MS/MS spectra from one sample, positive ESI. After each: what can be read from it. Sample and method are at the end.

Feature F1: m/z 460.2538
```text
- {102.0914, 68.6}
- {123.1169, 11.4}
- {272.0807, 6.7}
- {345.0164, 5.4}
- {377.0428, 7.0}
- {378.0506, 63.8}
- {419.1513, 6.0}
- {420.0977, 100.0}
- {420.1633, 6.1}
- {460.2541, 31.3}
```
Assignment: Ion formula probably C22H38NO9+. A better scan would help confirm this. Some main peaks are unassigned, so the spectrum may be mixed. Eluted at 3.3 min.

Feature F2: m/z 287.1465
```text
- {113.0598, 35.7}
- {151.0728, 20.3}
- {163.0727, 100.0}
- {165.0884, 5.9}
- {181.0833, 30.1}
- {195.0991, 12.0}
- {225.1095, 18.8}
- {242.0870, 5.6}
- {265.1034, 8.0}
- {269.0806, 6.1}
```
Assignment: No annotation. Eluted at 3.3 min.

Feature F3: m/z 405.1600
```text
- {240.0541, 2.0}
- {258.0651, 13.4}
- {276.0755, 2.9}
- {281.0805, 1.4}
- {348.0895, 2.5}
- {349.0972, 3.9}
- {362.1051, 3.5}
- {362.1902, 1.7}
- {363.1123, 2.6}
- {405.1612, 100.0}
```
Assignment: Mass differences fit C3H6 to 363.1123, C4H8 to 349.0972. Eluted at 3.3 min.

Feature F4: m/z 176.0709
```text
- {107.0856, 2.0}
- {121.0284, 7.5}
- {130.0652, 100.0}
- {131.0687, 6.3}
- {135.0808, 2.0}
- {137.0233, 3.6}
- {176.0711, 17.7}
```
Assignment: [M+H]+ of C10H9NO2, probably Indole-3-acetic acid, O=C(O)Cc1c[nH]c2ccccc12. Likely class: Indoles and derivatives. Eluted at 3.3 min.
Structure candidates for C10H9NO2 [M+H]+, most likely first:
  Indole-3-acetic acid, O=C(O)Cc1c[nH]c2ccccc12 (0.75)
  none of these (0.25)
Peak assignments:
  m/z 176.0711 C10H10NO2+ precursor
  m/z 130.0652 C9H8N+ indolylmethyl (quinolinium)
  m/z 121.0284 C7H5O2+ (C3H5N lost)

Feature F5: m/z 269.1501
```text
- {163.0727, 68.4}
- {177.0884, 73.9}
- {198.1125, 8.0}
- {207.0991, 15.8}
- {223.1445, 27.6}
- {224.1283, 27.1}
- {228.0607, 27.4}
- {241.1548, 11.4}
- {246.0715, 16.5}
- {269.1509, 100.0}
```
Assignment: Ion formula probably C13H21N2O4+. A better scan would help confirm this. Eluted at 3.4 min.

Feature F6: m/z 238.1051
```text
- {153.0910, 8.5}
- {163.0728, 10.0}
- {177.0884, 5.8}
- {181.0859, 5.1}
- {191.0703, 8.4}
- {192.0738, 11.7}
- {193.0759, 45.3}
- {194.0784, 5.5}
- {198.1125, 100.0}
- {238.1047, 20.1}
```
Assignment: Ion formula probably C10H17NNaO4+. Another ion of the same compound would help confirm this. Eluted at 3.4 min.
Peak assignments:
  m/z 238.1047 C10H17NNaO4+ precursor
  m/z 198.1125 C10H16NO3+ (HNaO lost)
  m/z 181.0859 C10H13O3+ (H4NNaO lost)
  m/z 177.0884 C9H14NaO2+ (CH3NO2 lost)
  m/z 163.0728 C8H12NaO2+ (C2H5NO2 lost)
  m/z 153.0910 C9H13O2+ (CH4NNaO2 lost)

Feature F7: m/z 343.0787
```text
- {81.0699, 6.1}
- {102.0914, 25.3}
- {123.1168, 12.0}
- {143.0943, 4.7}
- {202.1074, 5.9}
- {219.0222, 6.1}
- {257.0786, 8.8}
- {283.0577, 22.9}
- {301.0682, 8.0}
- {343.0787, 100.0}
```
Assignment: Mass differences fit C2H2O to 301.0682, C2H4O2 to 283.0577, C3H2O3 to 257.0786. Fragments with one fitting formula: 123.1168 C9H15+, 102.0914 C5H12NO+, 81.0699 C6H9+. Ranked ion formulas (unconfirmed): C14H19N2O4S2+ (90% of fragment height). Eluted at 3.4 min.

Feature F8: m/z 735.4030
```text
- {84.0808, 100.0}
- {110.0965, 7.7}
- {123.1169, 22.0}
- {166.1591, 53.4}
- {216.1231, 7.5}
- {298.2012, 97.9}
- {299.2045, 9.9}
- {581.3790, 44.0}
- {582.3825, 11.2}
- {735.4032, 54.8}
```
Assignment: Fragments with one fitting formula: 166.1591 C11H20N+, 123.1169 C9H15+, 110.0965 C7H12N+, 84.0808 C5H10N+. Eluted at 3.4 min.

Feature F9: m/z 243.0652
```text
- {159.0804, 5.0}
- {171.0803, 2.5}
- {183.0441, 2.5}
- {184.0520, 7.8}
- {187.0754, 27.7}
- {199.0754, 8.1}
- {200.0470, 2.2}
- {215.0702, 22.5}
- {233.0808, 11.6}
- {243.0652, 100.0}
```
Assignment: Likely formula C14H10O4 ([M+H]+, ion C14H11O4+). Eluted at 3.5 min.
Peak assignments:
  m/z 243.0652 C14H11O4+ precursor
  m/z 215.0702 C13H11O3+ (CO lost)
  m/z 199.0754 C13H11O2+ (CO2 lost)
  m/z 187.0754 C12H11O2+ (C2O2 lost)
  m/z 184.0520 C12H8O2+•
  m/z 183.0441 C12H7O2+ (C2H4O2 lost)
  m/z 171.0803 C12H11O+ (C2O3 lost)
  m/z 159.0804 C11H11O+ (C3O3 lost)

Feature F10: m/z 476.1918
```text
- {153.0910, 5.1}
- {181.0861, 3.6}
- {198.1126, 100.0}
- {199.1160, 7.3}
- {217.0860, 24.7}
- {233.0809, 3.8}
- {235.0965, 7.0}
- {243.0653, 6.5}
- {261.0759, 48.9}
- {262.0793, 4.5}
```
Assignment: Ion formula probably C24H30NO9+. Eluted at 3.5 min.
Peak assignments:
  m/z 261.0759 C14H13O5+
  m/z 243.0653 C14H11O4+
  m/z 235.0965 C13H15O4+
  m/z 217.0860 C13H13O3+
  m/z 198.1126 C10H16NO3+
  m/z 153.0910 C9H13O2+

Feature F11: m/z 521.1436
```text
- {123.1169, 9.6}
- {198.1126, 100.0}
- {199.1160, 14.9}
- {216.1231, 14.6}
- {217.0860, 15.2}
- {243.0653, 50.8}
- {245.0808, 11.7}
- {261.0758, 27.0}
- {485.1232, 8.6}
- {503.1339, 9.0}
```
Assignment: Ion formula probably C28H25O10+. A better scan would help confirm this. Some main peaks are unassigned, so the spectrum may be mixed. Eluted at 3.5 min.

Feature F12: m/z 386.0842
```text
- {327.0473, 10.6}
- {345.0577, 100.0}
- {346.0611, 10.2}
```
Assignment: Ion formula probably C17H17NNaO8+. Another ion of the same compound would help confirm this. Eluted at 3.5 min.
Peak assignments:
  m/z 345.0577 C15H14NaO8+ (C2H3N lost)
  m/z 327.0473 C15H12NaO7+ (C2H5NO lost)

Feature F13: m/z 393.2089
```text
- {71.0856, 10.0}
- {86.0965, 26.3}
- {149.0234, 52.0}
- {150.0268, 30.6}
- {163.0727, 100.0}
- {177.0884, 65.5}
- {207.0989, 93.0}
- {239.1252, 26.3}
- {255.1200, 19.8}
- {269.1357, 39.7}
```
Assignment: Tentatively COCOCN(CO)c1nc(N(CO)COC)nc(N(COC)COC)n1 or a related isomer (C14H28N6O7, [M+H]+). Eluted at 3.6 min.
Structure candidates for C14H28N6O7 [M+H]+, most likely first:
  COCOCN(CO)c1nc(N(CO)COC)nc(N(COC)COC)n1 (0.33)
  none of these (0.67)
Peak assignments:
  m/z 207.0989 C8H11N6O+ (C6H18O6 lost)
  m/z 177.0884 C7H9N6+
  m/z 163.0727 C6H7N6+
  m/z 149.0234 C8H5O3+
  m/z 86.0965 C5H12N+
  m/z 71.0856 C5H11+

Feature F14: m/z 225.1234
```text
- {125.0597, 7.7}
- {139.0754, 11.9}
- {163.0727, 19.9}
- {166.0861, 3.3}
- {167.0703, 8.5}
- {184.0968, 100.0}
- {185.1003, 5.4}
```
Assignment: Ion formula probably C11H17N2O3+. Eluted at 3.6 min.
Peak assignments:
  m/z 184.0968 C9H14NO3+ (C2H3N lost)
  m/z 167.0703 C9H11O3+ (C2H6N2 lost)
  m/z 139.0754 C8H11O2+ (C3H6N2O lost)
  m/z 125.0597 C7H9O2+ (C4H8N2O lost)

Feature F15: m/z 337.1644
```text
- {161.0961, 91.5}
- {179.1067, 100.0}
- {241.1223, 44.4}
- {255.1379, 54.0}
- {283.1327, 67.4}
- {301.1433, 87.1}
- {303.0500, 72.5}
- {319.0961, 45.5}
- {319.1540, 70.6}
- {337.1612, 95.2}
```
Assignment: Mass differences fit H2O to 319.1540, 2 H2O to 301.1433, 3 H2O to 283.1327. Eluted at 3.6 min.

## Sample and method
Species: Alternaria
Instrument: Q Exactive
Sample: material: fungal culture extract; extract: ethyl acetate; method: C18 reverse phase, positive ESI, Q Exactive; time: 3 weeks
Title: Chemical and Genetic Fungal Diversity
Keywords: LCMS, ALTERNARIA
